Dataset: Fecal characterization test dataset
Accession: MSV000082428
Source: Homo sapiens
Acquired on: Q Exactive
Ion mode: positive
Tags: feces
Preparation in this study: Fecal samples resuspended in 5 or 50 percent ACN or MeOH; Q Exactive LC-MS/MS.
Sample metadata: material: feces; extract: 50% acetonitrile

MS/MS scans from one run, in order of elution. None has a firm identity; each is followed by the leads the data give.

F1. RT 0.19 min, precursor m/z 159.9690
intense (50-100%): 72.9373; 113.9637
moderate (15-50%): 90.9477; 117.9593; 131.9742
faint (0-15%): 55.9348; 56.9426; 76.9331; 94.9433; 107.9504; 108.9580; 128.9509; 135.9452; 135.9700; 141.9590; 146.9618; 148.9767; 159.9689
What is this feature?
Likely inorganic or metal-containing ion.

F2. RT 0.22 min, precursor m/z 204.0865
intense (50-100%): 84.0445 [C4H6NO+ (C4H8O4 lost)]; 84.0809 [C5H10N+ (C3H4O5 lost)]; 126.0551 [C6H8NO2+ (C2H6O3 lost)]; 138.0549 [C7H8NO2+ (CH6O3 lost)]
moderate (15-50%): 114.0546 [C5H8NO2+ (C3H6O3 lost)]; 130.0859 [C6H12NO2+ (C2H2O3 lost)]; 142.0863 [C7H12NO2+ (CH2O3 lost)]; 144.0653 [C6H10NO3+ (C2H4O2 lost)]
faint (0-15%): 50.8973; 50.9910; 60.0447 [C2H6NO+ (C6H8O4 lost)]; 98.0602 [C5H8NO+ (C3H6O4 lost)]; 102.0546 [C4H8NO2+ (C4H6O3 lost)]; 129.1019; 129.8332; 141.1026; 144.0547; 168.0657 [C8H10NO3+ (2 H2O lost)]
Annotation?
[M+H-H2O]+ of C8H15NO6; a weak lead is N-acetylglucosamine, CC(=O)NC1C(O)OC(CO)C(O)C1O or something close to it. Class: Organooxygen compounds.
Ranked candidates: N-acetylglucosamine, CC(=O)NC1C(O)OC(CO)C(O)C1O as [M+H-H2O]+ 37% | CC1=NC2C(O1)OC(CO)C(O)C2O as [M+H]+ 7% | N-Acetyl-D-Mannosamine, CC(=O)NC(C=O)C(O)C(O)C(O)CO as [M+H-H2O]+ 5% | other 51%

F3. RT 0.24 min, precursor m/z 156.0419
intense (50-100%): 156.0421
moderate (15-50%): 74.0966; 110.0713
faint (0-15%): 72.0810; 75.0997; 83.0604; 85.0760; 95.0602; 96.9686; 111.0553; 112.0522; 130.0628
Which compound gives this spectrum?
Losses from the precursor: CO2 to 112.0522, C3H9N to 96.9686.

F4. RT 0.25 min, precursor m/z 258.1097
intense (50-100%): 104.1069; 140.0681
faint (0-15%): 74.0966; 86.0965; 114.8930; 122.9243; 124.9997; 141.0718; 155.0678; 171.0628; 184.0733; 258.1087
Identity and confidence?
The ion is C8H21NO6P+. Much of the strong signal is not assigned to this ion.

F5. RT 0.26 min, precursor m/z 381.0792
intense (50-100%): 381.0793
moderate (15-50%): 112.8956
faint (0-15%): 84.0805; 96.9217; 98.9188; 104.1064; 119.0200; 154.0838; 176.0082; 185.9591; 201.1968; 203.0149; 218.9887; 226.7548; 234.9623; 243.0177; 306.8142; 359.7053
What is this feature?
Tentative composition C15H18NaO10+. This ion alone may not settle the call.

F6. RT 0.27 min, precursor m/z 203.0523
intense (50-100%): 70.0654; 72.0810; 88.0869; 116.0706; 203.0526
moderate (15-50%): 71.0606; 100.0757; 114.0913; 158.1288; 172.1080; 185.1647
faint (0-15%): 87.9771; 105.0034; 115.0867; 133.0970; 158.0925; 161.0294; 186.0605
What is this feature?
Low-mass fragments fit 71.0606 C3H7N2+.

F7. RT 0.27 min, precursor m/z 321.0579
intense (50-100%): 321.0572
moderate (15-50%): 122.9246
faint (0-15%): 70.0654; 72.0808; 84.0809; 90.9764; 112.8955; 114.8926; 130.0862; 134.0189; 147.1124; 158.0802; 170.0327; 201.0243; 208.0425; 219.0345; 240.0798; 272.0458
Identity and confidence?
Low-mass fragments fit 130.0862 C6H12NO2+, 84.0809 C5H10N+, 72.0808 C4H10N+, 70.0654 C4H8N+.

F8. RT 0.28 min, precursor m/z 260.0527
intense (50-100%): 84.0808 [C5H10N+ (CH5O8P lost)]
moderate (15-50%): 86.0965 [C5H12N+ (CH3O8P lost)]; 129.1021; 130.0862 [C6H12NO2+ (H3O6P lost)]; 147.1127; 213.1233; 260.0526 [C6H15NO8P+ (precursor)]
faint (0-15%): 70.0654 [C4H8N+ (C2H7O8P lost)]; 72.0810 [C4H10N+ (C2H5O8P lost)]; 84.0444; 85.0841; 100.0755; 130.0499 [C5H8NO3+ (CH7O5P lost)]; 147.0764; 195.1128; 206.9660; 214.1266; 242.1855
Best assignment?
Tentative composition C6H15NO8P+. This spectrum alone may not be enough to confirm it.
Ranked candidates for C6H14NO8P [M+H]+: glycero-3-phosphoserine, NC(COP(=O)(O)OCC(O)CO)C(=O)O 52% | NC(COP(=O)(O)OC(CO)CO)C(=O)O 3% | other 45%

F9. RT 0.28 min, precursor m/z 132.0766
intense (50-100%): 86.0964; 90.0549 [C3H8NO2+ (CH2N2 lost)]
moderate (15-50%): 58.0655 [C3H8N+ (CH2N2O2 lost)]; 59.0733; 72.0810; 114.0913; 132.0767 [C4H10N3O2+ (precursor)]
faint (0-15%): 55.0547; 60.0560; 72.0446 [C3H6NO+ (CH4N2O lost)]; 73.0650; 84.0808; 85.0841; 87.0263; 87.0553; 88.1120; 90.0913; 123.0789
Identity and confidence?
C4H10N3O2+; most likely C4H9N3O2 as [M+H]+. No structure assigned. Class: Carboxylic acids and derivatives. A better scan would help confirm this.
Ranked candidates for C4H9N3O2 [M+H]+: Creatine, CN(CC(=O)O)C(=N)N 39% | 2-carbamimidamidopropanoic acid, CC(NC(=N)N)C(=O)O 8% | other 53%

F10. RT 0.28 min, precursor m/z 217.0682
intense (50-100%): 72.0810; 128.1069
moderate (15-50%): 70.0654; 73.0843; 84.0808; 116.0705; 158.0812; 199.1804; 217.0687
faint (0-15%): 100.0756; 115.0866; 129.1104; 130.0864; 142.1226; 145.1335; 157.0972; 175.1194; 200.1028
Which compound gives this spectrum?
Low-mass fragments fit 70.0654 C4H8N+.

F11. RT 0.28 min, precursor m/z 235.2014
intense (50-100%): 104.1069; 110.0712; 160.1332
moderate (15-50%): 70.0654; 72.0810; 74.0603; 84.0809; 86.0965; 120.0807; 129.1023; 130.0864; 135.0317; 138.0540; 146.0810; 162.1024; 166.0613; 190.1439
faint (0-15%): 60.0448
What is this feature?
Losses from the precursor: C2H7N to 190.1439. Low-mass fragments fit 160.1332 C8H18NO2+, 104.1069 C5H14NO+, 86.0965 C5H12N+, 74.0603 C3H8NO+, 72.0810 C4H10N+, 60.0448 C2H6NO+.

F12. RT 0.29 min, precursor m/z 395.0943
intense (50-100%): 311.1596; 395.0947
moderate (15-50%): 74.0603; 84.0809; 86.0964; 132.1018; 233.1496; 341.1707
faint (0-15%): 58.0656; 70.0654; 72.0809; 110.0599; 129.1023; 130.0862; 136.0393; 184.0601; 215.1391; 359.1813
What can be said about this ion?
Low-mass fragments fit 132.1018 C6H14NO2+, 130.0862 C6H12NO2+, 129.1023 C6H13N2O+, 110.0599 C6H8NO+, 86.0964 C5H12N+, 84.0809 C5H10N+, 74.0603 C3H8NO+, 72.0809 C4H10N+, 70.0654 C4H8N+, 58.0656 C3H8N+.

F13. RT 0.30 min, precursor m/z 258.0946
intense (50-100%): 84.0808 [C5H10N+ (C4H7NaO6 lost)]; 104.1069 [C5H14NO+ (C4H3NaO5 lost)]; 258.0944 [C9H17NNaO6+ (precursor)]
moderate (15-50%): 86.0965 [C5H12N+ (C4H5NaO6 lost)]; 177.0244; 213.1233
faint (0-15%): 70.0654 [C4H8N+ (C5H9NaO6 lost)]; 72.0810 [C4H10N+ (C5H7NaO6 lost)]; 84.0444 [C4H6NO+ (C5H11NaO5 lost)]; 100.0756 [C5H10NO+ (C4H7NaO5 lost)]; 114.0913 [C6H12NO+ (C3H5NaO5 lost)]; 128.1069 [C7H14NO+ (C2H3NaO5 lost)]; 129.1021; 131.0189; 140.0683 [C5H11NNaO2+ (C4H6O4 lost)]; 195.1123; 213.0241; 241.0191
Best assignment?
Tentative composition C9H17NNaO6+. This ion alone may not settle the call.

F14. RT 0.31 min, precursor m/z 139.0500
intense (50-100%): 121.0396 [C6H5N2O+ (H2O lost)]; 139.0500 [C6H7N2O2+ (precursor)]
moderate (15-50%): 74.0966; 93.0447 [C5H5N2+ (CH2O2 lost)]; 95.0603 [C5H7N2+ (CO2 lost)]
faint (0-15%): 56.9652; 81.0448 [C4H5N2+ (C2H2O2 lost)]; 94.0651; 96.0443 [C5H6NO+ (HNCO lost)]; 97.0397; 98.9752; 110.0600; 114.0889; 116.9858; 122.0430; 122.0712; 133.0345; 134.9966
Best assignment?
[M+H]+ of C6H6N2O2, probably Urocanic acid, O=C(O)C=Cc1cnc[nH]1. Class: Azoles.
Ranked candidates for C6H6N2O2 [M+H]+: Urocanic acid, O=C(O)C=Cc1cnc[nH]1 88% | 2-(1H-pyrimidin-6-ylidene)acetic acid, O=C(O)C=C1C=CN=CN1 4% | other 8%

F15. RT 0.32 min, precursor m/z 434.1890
intense (50-100%): 434.1888 [C17H32N5O4S2+ (precursor)]
moderate (15-50%): 72.0810 [C4H10N+]; 127.0865 [C6H11N2O+]; 169.0971 [C8H13N2O2+]; 201.0690
faint (0-15%): 70.0654 [C4H8N+]; 84.0808 [C5H10N+]; 112.0394 [C5H6NO2+]; 112.1121 [C7H14N+]; 159.0589 [C6H11N2OS+]; 183.1126 [C9H15N2O2+]; 240.1703 [C12H22N3O2+ (C5H10N2O2S2 lost)]; 257.1971 [C12H25N4O2+ (C5H7NO2S2 lost)]; 272.1428 [C12H22N3O2S+ (C5H10N2O2S lost)]; 306.1290; 323.1567 [C12H27N4O2S2+ (C5H5NO2 lost)]; 392.1763; 416.1776 [C17H30N5O3S2+ (H2O lost)]
Identity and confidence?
C17H32N5O4S2+; most likely C17H31N5O4S2 as [M+H]+. No structure assigned. Class: Carboxylic acids and derivatives.

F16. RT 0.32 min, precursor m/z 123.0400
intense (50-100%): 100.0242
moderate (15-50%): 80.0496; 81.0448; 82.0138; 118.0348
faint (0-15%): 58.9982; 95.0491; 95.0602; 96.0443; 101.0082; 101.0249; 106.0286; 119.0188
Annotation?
Likely magnesium adduct ion: MgC4H7N2O+.

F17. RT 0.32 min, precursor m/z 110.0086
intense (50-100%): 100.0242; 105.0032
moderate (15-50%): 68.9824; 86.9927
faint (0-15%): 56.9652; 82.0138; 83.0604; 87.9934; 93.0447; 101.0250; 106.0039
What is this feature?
Likely magnesium adduct ion: MgC3H4NO2+.

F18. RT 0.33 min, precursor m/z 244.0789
intense (50-100%): 244.0791 [C8H15NNaO6+ (precursor)]
moderate (15-50%): 70.0654 [C4H8N+ (C4H7NaO6 lost)]; 84.0808 [C5H10N+ (C3H5NaO6 lost)]; 100.0756 [C5H10NO+ (C3H5NaO5 lost)]; 114.0913 [C6H12NO+ (C2H3NaO5 lost)]; 190.9886; 226.0689 [C8H13NNaO5+ (H2O lost)]
faint (0-15%): 60.0812 [C3H10N+ (C5H5NaO6 lost)]; 72.0811 [C4H10N+ (C4H5NaO6 lost)]; 84.0444 [C4H6NO+ (C4H9NaO5 lost)]; 86.0965 [C5H12N+ (C3H3NaO6 lost)]; 112.0504; 112.0868; 129.1021; 130.0862 [C6H12NO2+ (C2H3NaO4 lost)]; 147.1131; 184.0962; 220.9814
Which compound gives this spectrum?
Tentative composition C8H15NNaO6+. This ion alone may not settle the call.

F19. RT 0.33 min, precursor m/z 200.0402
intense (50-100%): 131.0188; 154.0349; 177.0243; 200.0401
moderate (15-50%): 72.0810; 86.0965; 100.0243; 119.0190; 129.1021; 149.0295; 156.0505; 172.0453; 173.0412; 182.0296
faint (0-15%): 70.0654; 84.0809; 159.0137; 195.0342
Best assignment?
Losses from the precursor: H2O to 182.0296, CO to 172.0453, CO2 to 156.0505, CH2O2 to 154.0349.

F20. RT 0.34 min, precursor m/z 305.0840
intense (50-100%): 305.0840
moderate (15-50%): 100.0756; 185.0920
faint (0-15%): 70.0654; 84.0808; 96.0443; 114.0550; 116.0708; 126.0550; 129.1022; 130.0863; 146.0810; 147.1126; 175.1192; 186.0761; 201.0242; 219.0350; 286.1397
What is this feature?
Low-mass fragments fit 146.0810 C6H12NO3+, 130.0863 C6H12NO2+, 126.0550 C6H8NO2+, 116.0708 C5H10NO2+, 114.0550 C5H8NO2+, 100.0756 C5H10NO+, 96.0443 C5H6NO+, 84.0808 C5H10N+, 70.0654 C4H8N+.

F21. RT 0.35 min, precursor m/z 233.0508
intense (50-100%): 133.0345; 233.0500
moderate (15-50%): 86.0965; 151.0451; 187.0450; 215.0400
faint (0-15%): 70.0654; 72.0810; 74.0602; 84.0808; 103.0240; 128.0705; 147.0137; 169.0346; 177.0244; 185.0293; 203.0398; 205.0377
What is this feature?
Losses from the precursor: H2O to 215.0400, CH2O to 203.0398, CH2O2 to 187.0450.

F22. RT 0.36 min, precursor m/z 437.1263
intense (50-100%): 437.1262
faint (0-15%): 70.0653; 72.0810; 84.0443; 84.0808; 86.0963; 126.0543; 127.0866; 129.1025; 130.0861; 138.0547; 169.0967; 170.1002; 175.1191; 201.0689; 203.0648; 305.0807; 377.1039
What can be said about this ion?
Low-mass fragments fit 138.0547 C7H8NO2+, 130.0861 C6H12NO2+, 129.1025 C6H13N2O+, 127.0866 C6H11N2O+, 86.0963 C5H12N+, 84.0808 C5H10N+, 84.0443 C4H6NO+, 72.0810 C4H10N+, 70.0653 C4H8N+.

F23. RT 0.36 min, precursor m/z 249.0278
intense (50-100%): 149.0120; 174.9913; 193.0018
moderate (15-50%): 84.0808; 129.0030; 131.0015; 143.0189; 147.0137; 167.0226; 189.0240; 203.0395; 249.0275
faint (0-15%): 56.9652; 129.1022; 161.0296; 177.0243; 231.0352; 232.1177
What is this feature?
Low-mass fragments fit 84.0808 C5H10N+.

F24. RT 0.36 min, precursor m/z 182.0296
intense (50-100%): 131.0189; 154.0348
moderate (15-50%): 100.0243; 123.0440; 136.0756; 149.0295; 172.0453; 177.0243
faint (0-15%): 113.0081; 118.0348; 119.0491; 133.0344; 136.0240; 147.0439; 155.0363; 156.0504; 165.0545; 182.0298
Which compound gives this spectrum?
Losses from the precursor: CO to 154.0348.

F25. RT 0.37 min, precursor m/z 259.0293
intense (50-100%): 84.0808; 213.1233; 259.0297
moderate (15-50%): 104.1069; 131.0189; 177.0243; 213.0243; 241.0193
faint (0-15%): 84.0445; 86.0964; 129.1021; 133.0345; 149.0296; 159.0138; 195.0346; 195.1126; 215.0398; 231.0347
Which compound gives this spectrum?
Losses from the precursor: H2O to 241.0193, CO to 231.0347, CH2O2 to 213.0243.
